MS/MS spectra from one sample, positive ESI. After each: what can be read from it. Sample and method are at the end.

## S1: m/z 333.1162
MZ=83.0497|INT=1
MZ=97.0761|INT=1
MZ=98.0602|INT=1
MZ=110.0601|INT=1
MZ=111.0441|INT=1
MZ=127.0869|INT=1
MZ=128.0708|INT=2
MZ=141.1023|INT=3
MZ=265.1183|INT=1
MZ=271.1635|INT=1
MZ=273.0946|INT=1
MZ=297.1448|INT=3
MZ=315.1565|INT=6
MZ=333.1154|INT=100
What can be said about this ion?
Best ion formula, uncertain: C12H22NaO9+. This ion alone may not settle the call. Retention time: 0.9 min.

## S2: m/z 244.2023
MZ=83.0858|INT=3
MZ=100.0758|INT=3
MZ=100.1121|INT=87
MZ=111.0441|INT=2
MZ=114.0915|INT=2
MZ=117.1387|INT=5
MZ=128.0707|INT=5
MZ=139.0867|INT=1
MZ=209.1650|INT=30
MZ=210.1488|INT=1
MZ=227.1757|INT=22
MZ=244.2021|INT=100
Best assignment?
Tentatively N'-(6-aminohexyl)hexanediamide, NCCCCCCNC(=O)CCCCC(N)=O (C12H25N3O2, [M+H]+). (p = 0.52). Retention time: 1.0 min.
Chance of each structure for C12H25N3O2 [M+H]+: N'-(6-aminohexyl)hexanediamide, NCCCCCCNC(=O)CCCCC(N)=O (0.52); not listed (0.48)
Annotated peaks: m/z 100.1121 C6H14N+; m/z 117.1387 C6H17N2+; m/z 128.0707 C6H10NO2+; m/z 209.1650 C12H21N2O+ loss of H2O + NH3; m/z 227.1757 C12H23N2O2+ loss of NH3; m/z 244.2021 C12H26N3O2+ precursor

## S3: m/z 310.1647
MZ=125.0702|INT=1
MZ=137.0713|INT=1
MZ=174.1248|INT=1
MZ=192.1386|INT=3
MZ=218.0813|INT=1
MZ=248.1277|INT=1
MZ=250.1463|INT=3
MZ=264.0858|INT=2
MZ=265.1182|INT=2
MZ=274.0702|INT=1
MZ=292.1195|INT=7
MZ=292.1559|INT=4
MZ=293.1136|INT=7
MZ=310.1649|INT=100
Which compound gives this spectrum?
Ion formula C16H24NO5+; adduct and structure open. This ion alone may not settle the call. Retention time: 2.0 min.

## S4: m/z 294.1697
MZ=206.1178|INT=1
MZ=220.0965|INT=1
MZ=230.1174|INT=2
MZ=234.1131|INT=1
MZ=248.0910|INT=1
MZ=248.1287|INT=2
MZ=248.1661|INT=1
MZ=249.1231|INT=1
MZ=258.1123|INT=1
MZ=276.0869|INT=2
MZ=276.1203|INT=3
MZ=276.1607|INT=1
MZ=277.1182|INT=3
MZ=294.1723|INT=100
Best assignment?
Mass differences fit C2H6O to 248.1287. No formula scored well. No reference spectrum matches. Retention time: 2.4 min.

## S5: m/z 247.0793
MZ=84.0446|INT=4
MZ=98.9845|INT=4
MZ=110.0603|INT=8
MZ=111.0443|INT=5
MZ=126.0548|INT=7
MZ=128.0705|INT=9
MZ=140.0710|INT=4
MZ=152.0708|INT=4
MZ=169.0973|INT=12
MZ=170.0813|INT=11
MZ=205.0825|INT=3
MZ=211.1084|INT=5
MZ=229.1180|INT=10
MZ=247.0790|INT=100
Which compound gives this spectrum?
Low-mass fragments fit 170.0813 C8H12NO3+, 152.0708 C8H10NO2+, 140.0710 C7H10NO2+, 111.0443 C6H7O2+, 110.0603 C6H8NO+, 84.0446 C4H6NO+. Commonly read as 84.0446 (glutamate or glutamine fragment), though other structures fit. No formula scored well. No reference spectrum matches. Retention time: 0.7 min.

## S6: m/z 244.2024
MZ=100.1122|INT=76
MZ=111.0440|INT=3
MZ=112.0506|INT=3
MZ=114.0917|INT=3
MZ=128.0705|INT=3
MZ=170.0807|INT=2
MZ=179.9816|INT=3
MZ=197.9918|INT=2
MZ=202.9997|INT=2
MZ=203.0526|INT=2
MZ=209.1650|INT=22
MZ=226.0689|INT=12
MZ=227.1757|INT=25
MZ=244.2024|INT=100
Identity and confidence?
Tentatively N'-(6-aminohexyl)hexanediamide, NCCCCCCNC(=O)CCCCC(N)=O (C12H25N3O2, [M+H]+). (p = 0.50). Retention time: 0.7 min.
Chance of each structure for C12H25N3O2 [M+H]+: N'-(6-aminohexyl)hexanediamide, NCCCCCCNC(=O)CCCCC(N)=O (0.50); not listed (0.50)
Annotated peaks: m/z 100.1122 C6H14N+; m/z 111.0440 C6H7O2+; m/z 112.0506 C4H6N3O+; m/z 114.0917 C6H12NO+; m/z 128.0705 C6H10NO2+; m/z 209.1650 C12H21N2O+ loss of H2O + NH3; m/z 227.1757 C12H23N2O2+ loss of NH3; m/z 244.2024 C12H26N3O2+ precursor

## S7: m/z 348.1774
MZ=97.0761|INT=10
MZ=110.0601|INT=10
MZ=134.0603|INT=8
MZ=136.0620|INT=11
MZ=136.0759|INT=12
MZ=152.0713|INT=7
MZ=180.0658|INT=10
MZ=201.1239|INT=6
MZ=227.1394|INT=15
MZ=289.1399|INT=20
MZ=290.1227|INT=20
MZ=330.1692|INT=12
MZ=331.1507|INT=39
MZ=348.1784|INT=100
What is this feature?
Best ion formula, uncertain: C14H26N3O7+. (p = 0.52). Retention time: 0.8 min.
Annotated peaks: m/z 97.0761 C5H9N2+; m/z 110.0601 C6H8NO+; m/z 134.0603 C8H8NO+; m/z 136.0759 C8H10NO+; m/z 152.0713 C8H10NO2+; m/z 180.0658 C9H10NO3+; m/z 201.1239 C9H17N2O3+; m/z 227.1394 C11H19N2O3+; m/z 289.1399 C12H21N2O6+ loss of C2H5NO; m/z 290.1227 C12H20NO7+ loss of C2H6N2; m/z 331.1507 C14H23N2O7+ loss of NH3; m/z 348.1784 C14H26N3O7+ precursor

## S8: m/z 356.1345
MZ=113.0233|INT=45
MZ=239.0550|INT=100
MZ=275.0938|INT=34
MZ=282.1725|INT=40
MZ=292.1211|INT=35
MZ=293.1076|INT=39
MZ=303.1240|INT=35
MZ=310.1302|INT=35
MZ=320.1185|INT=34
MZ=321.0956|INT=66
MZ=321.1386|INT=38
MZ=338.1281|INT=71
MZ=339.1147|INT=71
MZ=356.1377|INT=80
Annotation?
Ion formula C16H22NO8+; adduct and structure open. A better scan would help confirm this. Retention time: 2.5 min.

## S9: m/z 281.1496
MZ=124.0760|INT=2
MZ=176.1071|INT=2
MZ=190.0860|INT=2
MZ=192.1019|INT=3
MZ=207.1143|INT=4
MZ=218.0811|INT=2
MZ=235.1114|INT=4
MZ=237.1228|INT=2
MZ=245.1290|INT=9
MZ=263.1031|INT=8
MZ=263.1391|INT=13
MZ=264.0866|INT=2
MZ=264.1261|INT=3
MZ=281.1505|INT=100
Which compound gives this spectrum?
Ion formula C14H21N2O4+; adduct and structure open. A better scan would help confirm this. (p = 0.93). Retention time: 2.2 min.
Annotated peaks: m/z 124.0760 C7H10NO+; m/z 176.1071 C11H14NO+; m/z 190.0860 C11H12NO2+ loss of C3H9NO2; m/z 192.1019 C11H14NO2+ loss of C3H7NO2; m/z 218.0811 C12H12NO3+ loss of C2H9NO; m/z 237.1228 C12H17N2O3+ loss of C2H4O; m/z 245.1290 C14H17N2O2+ loss of 2 H2O; m/z 263.1391 C14H19N2O3+ loss of H2O; m/z 281.1505 C14H21N2O4+ precursor

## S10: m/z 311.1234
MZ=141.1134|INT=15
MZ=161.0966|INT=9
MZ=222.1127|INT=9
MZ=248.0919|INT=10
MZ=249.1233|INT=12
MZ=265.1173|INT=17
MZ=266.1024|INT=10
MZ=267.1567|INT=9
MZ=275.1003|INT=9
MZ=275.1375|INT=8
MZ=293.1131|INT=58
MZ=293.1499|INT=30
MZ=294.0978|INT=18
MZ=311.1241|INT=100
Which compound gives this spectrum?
C14H19N2O6+; most likely C14H18N2O6 as [M+H]+. No structure assigned. (p = 0.85). Retention time: 2.2 min.
Annotated peaks: m/z 161.0966 C11H13O+; m/z 222.1127 C12H16NO3+ loss of C2H3NO3; m/z 248.0919 C13H14NO4+ loss of CH5NO2; m/z 249.1233 C13H17N2O3+ loss of CH2O3; m/z 265.1173 C13H17N2O4+ loss of CH2O2; m/z 266.1024 C13H16NO5+ loss of CH3NO; m/z 293.1131 C14H17N2O5+ loss of H2O; m/z 294.0978 C14H16NO6+ loss of NH3; m/z 311.1241 C14H19N2O6+ precursor

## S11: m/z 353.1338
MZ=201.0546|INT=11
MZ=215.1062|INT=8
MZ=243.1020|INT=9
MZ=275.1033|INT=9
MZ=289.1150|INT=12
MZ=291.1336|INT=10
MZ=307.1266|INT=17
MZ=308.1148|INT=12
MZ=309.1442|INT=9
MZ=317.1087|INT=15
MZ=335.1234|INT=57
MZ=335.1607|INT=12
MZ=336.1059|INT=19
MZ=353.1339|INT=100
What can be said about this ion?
Best ion formula, uncertain: C16H21N2O7+. (p = 0.60). Retention time: 2.3 min.
Annotated peaks: m/z 201.0546 C12H9O3+; m/z 215.1062 C14H15O2+; m/z 243.1020 C15H15O3+; m/z 275.1033 C14H15N2O4+ loss of C2H6O3; m/z 289.1150 C12H19NO7+•; m/z 291.1336 C15H19N2O4+ loss of CH2O3; m/z 309.1442 C15H21N2O5+ loss of CO2; m/z 335.1234 C16H19N2O6+ loss of H2O; m/z 353.1339 C16H21N2O7+ precursor

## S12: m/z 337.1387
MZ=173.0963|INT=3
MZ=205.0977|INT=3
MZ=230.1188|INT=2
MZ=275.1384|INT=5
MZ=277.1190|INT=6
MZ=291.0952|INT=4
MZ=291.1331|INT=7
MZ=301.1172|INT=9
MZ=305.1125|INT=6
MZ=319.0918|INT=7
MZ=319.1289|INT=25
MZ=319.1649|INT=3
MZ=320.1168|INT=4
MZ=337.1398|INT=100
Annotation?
Best ion formula, uncertain: C16H21N2O6+. (p = 0.85). Retention time: 2.3 min.
Annotated peaks: m/z 173.0963 C12H13O+; m/z 205.0977 C11H13N2O2+; m/z 230.1188 C14H16NO2+; m/z 275.1384 C15H19N2O3+ loss of CH2O3; m/z 277.1190 C14H17N2O4+ loss of C2H4O2; m/z 291.1331 C15H19N2O4+ loss of CH2O2; m/z 301.1172 C16H17N2O4+ loss of 2 H2O; m/z 305.1125 C15H17N2O5+ loss of CH4O; m/z 319.1289 C16H19N2O5+ loss of H2O; m/z 337.1398 C16H21N2O6+ precursor

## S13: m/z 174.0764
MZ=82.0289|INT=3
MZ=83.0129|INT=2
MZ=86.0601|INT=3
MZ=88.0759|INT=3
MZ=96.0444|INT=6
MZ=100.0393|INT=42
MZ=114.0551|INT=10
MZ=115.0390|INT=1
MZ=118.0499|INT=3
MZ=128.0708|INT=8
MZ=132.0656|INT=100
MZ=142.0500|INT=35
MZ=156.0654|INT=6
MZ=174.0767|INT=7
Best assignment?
C7H12NO4+; most likely C7H11NO4 as [M+H]+. No structure assigned. (p = 0.90). Retention time: 1.4 min.
Annotated peaks: m/z 96.0444 C5H6NO+ loss of C2H6O3; m/z 100.0393 C4H6NO2+ loss of C3H6O2; m/z 114.0551 C5H8NO2+ loss of C2H4O2; m/z 128.0708 C6H10NO2+ loss of CH2O2; m/z 132.0656 C5H10NO3+ loss of C2H2O; m/z 142.0500 C6H8NO3+ loss of CH4O; m/z 156.0654 C7H10NO3+ loss of H2O; m/z 174.0767 C7H12NO4+ precursor

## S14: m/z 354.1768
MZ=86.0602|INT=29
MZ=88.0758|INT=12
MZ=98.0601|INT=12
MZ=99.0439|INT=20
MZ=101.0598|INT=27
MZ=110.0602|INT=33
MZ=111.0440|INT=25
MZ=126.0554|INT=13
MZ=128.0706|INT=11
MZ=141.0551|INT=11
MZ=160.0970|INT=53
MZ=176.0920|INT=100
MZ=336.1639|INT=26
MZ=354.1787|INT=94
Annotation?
Tentative formulas, best first: C14H28NO9+ 0.87. If C14H28NO9+: assigned ions: 336.1639 C14H26NO8+, 176.0920 C7H14NO4+, 160.0970 C7H14NO3+, 141.0551 C7H9O3+, 128.0706 C6H10NO2+, 126.0554 C6H8NO2+, 111.0440 C6H7O2+, 110.0602 C6H8NO+, 101.0598 C5H9O2+, 99.0439 C5H7O2+, 98.0601 C5H8NO+, 88.0758 C4H10NO+, 86.0602 C4H8NO+. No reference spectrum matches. Retention time: 0.9 min.

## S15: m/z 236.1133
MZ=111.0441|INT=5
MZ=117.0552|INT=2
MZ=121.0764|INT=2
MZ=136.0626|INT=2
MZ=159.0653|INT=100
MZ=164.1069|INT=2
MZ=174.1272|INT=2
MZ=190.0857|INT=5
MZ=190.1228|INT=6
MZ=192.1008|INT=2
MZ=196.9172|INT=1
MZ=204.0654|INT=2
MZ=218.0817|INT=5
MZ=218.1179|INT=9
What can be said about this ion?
Likely triacetin, CC(=O)OCC(COC(C)=O)OC(C)=O (C9H14O6, [M+NH4]+). (p = 0.81). Retention time: 1.8 min.
Chance of each structure for C9H14O6 [M+NH4]+: triacetin, CC(=O)OCC(COC(C)=O)OC(C)=O (0.81); 1,1-diacetyloxypropan-2-yl acetate, CC(=O)OC(C)C(OC(C)=O)OC(C)=O (0.04); not listed (0.15)
Annotated peaks: m/z 111.0441 C6H7O2+; m/z 159.0653 C7H11O4+ loss of C2H7NO2

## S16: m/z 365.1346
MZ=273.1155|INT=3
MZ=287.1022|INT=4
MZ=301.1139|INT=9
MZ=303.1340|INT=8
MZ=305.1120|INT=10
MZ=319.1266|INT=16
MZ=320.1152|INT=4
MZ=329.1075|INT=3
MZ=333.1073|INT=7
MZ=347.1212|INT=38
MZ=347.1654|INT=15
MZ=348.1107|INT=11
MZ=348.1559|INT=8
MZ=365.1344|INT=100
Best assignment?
Best ion formula, uncertain: C17H21N2O7+. Retention time: 2.4 min.

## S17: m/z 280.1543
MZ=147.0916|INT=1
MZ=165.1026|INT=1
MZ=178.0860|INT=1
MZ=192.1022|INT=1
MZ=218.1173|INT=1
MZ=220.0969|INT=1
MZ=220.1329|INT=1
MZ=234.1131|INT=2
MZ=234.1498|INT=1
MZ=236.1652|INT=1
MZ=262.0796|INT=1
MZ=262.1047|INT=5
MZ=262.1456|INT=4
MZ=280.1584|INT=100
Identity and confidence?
Mass differences fit CO2 to 236.1652, CH2O2 to 234.1498, C2H6O to 234.1131, C2H4O2 to 220.1329. Low-mass fragments fit 147.0916 C9H11N2+. No formula scored well. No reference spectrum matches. Retention time: 2.1 min.

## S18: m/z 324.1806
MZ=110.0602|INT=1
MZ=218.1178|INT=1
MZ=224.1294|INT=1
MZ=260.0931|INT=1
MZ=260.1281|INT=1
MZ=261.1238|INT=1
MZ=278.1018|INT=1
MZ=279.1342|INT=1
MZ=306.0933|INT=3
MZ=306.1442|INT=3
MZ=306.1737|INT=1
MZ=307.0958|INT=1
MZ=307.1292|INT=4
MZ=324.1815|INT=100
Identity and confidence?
Best ion formula, uncertain: C17H26NO5+. A better scan would help confirm this. Retention time: 2.2 min.

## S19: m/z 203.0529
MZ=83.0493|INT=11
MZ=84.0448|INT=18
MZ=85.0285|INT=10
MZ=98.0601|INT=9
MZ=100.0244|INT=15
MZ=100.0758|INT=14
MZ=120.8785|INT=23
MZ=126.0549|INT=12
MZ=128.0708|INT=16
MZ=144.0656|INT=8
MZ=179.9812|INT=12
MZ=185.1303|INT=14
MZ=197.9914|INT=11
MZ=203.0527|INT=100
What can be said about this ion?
Best ion formula, uncertain: C6H12NaO6+. This spectrum alone may not be enough to confirm it. Retention time: 0.7 min.

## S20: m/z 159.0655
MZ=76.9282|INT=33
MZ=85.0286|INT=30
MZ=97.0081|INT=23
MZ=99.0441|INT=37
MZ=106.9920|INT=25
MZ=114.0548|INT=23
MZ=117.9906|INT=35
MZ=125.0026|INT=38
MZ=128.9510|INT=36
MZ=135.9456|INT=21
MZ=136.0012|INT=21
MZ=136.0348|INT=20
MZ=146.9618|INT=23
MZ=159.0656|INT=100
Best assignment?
C7H11O4+; most likely C7H10O4 as [M+H]+. No structure assigned. Some main peaks are unassigned, so the spectrum may be mixed. Retention time: 0.8 min.

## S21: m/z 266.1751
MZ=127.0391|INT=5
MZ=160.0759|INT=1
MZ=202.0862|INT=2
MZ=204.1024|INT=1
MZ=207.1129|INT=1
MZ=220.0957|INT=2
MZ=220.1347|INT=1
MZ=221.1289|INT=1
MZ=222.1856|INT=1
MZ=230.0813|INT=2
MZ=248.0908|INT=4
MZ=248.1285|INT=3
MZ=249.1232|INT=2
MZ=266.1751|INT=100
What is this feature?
Ion formula C15H24NO3+; adduct and structure open. A better scan would help confirm this. Retention time: 2.4 min.

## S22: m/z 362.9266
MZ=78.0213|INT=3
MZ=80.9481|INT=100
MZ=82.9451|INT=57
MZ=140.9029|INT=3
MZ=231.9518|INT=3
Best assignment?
Reads as inorganic or metal-containing ion. (p = 0.65). Retention time: 0.6 min.

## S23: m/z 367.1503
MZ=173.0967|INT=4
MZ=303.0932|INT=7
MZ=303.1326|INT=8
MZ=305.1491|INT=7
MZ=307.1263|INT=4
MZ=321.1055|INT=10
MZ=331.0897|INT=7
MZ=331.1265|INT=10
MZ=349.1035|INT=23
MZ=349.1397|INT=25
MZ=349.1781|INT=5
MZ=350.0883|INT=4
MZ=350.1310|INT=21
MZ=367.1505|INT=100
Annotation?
Best ion formula, uncertain: C17H23N2O7+. A better scan would help confirm this. Retention time: 2.2 min.

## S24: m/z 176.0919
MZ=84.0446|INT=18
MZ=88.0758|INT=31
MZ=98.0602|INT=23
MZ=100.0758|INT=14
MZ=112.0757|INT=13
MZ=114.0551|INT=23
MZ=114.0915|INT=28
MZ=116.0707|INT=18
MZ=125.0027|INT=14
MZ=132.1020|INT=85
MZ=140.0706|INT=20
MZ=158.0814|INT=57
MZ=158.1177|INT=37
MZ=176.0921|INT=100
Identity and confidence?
C7H14NO4+; most likely C7H13NO4 as [M+H]+. No structure assigned. (p = 0.75). Retention time: 0.6 min.
Annotated peaks: m/z 84.0446 C4H6NO+ loss of C3H8O3; m/z 88.0758 C4H10NO+ loss of C3H4O3; m/z 98.0602 C5H8NO+ loss of C2H6O3; m/z 100.0758 C5H10NO+ loss of C2H4O3; m/z 112.0757 C6H10NO+ loss of CH2O2 + H2O; m/z 114.0551 C5H8NO2+ loss of C2H6O2; m/z 114.0915 C6H12NO+ loss of CH2O3; m/z 116.0707 C5H10NO2+ loss of C2H4O2; m/z 132.1020 C6H14NO2+ loss of CO2; m/z 140.0706 C7H10NO2+ loss of 2 H2O; m/z 158.0814 C7H12NO3+ loss of H2O; m/z 176.0921 C7H14NO4+ precursor

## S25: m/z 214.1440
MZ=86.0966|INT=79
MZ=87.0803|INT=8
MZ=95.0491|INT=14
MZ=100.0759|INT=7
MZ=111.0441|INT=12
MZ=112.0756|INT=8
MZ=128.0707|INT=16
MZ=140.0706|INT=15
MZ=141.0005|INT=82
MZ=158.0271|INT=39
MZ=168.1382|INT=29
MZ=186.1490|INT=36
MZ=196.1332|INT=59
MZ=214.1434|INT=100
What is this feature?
Ion formula C11H20NO3+; adduct and structure open. (p = 1.00). Retention time: 2.2 min.
Chance of each structure for C11H21NO4 [M+H-H2O]+: 6-(5-hydroxypentylamino)-6-oxohexanoic acid, O=C(O)CCCCC(=O)NCCCCCO (0.15); not listed (0.85)
Annotated peaks: m/z 86.0966 C5H12N+; m/z 87.0803 C5H11O+; m/z 95.0491 C6H7O+; m/z 100.0759 C5H10NO+; m/z 111.0441 C6H7O2+; m/z 112.0756 C6H10NO+; m/z 128.0707 C6H10NO2+ loss of C5H10O; m/z 140.0706 C7H10NO2+ loss of C4H10O; m/z 168.1382 C10H18NO+ loss of CH2O2; m/z 186.1490 C10H20NO2+ loss of CO; m/z 196.1332 C11H18NO2+ loss of H2O; m/z 214.1434 C11H20NO3+ precursor

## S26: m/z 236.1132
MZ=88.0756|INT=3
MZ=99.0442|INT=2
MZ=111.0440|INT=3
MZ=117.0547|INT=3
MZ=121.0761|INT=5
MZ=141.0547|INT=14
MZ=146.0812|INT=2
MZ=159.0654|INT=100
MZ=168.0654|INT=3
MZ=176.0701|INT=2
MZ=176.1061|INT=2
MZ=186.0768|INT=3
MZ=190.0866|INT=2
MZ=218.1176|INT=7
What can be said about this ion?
Likely triacetin, CC(=O)OCC(COC(C)=O)OC(C)=O (C9H14O6, [M+NH4]+). (p = 0.78). Retention time: 1.5 min.
Chance of each structure for C9H14O6 [M+NH4]+: triacetin, CC(=O)OCC(COC(C)=O)OC(C)=O (0.78); 1,1-diacetyloxypropan-2-yl acetate, CC(=O)OC(C)C(OC(C)=O)OC(C)=O (0.04); not listed (0.18)
Annotated peaks: m/z 141.0547 C7H9O3+ loss of C2H9NO3; m/z 159.0654 C7H11O4+ loss of C2H7NO2

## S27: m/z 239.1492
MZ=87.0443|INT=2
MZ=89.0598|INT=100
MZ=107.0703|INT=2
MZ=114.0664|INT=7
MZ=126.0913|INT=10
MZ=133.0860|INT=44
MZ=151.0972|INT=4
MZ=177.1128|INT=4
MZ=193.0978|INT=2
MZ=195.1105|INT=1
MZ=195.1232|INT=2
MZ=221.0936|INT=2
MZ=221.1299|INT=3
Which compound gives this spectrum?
Likely pentaethylene glycol, OCCOCCOCCOCCOCCO (C10H22O6, [M+H]+). Likely class: Organooxygen compounds. (p = 0.84). Retention time: 2.4 min.
Chance of each structure for C10H22O6 [M+H]+: pentaethylene glycol, OCCOCCOCCOCCOCCO (0.84); not listed (0.16)
Annotated peaks: m/z 89.0598 C4H9O2+ (*CCOCCO); m/z 133.0860 C6H13O3+ (*CCOCCOCCO)

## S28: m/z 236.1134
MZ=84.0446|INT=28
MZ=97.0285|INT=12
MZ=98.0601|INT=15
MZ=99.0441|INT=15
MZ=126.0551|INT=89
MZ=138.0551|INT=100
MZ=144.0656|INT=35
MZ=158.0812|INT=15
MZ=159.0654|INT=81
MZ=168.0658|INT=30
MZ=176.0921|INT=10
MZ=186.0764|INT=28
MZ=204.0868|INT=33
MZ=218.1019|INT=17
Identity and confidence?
Likely Methyl 2-acetamido-2-deoxy-glucopyranoside, COC1OC(CO)C(O)C(O)C1NC(C)=O or a close isomer (C9H17NO6, [M+H]+). Likely class: Organooxygen compounds. (p = 0.76). Retention time: 0.9 min.
Annotated peaks: m/z 84.0446 C4H6NO+; m/z 97.0285 C5H5O2+; m/z 98.0601 C5H8NO+; m/z 99.0441 C5H7O2+; m/z 126.0551 C6H8NO2+; m/z 138.0551 C7H8NO2+ loss of C2H10O4; m/z 144.0656 C6H10NO3+ loss of C3H8O3; m/z 158.0812 C7H12NO3+ loss of C2H6O3; m/z 159.0654 C7H11O4+ loss of C2H7NO2; m/z 168.0658 C8H10NO3+ loss of CH8O3; m/z 176.0921 C7H14NO4+ loss of C2H4O2; m/z 186.0764 C8H12NO4+ loss of CH6O2; m/z 204.0868 C8H14NO5+ loss of CH4O; m/z 218.1019 C9H16NO5+ loss of H2O

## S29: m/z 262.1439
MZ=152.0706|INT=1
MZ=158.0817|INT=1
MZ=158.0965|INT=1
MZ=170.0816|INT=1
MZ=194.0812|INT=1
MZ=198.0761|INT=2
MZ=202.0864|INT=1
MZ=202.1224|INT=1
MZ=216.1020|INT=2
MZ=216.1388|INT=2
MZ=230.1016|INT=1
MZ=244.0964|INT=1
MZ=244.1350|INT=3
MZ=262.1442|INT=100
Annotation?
Ion formula C15H20NO3+; adduct and structure open. (p = 1.00). Retention time: 2.2 min.
Annotated peaks: m/z 152.0706 C8H10NO2+; m/z 158.0817 C7H12NO3+; m/z 158.0965 C11H12N+; m/z 170.0816 C8H12NO3+ loss of C7H8; m/z 194.0812 C10H12NO3+ loss of C5H8; m/z 202.0864 C12H12NO2+ loss of C3H8O; m/z 202.1224 C13H16NO+ loss of C2H4O2; m/z 216.1020 C13H14NO2+ loss of C2H6O; m/z 216.1388 C14H18NO+ loss of CH2O2; m/z 262.1442 C15H20NO3+ precursor

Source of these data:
Source given for the study: environmental samples
Mass spectrometer: Q Exactive
Method: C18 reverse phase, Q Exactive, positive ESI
Extract: solid phase extraction (PPL), methanol
Material: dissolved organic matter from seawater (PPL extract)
Title: Lab ETNP 2017 and 2018
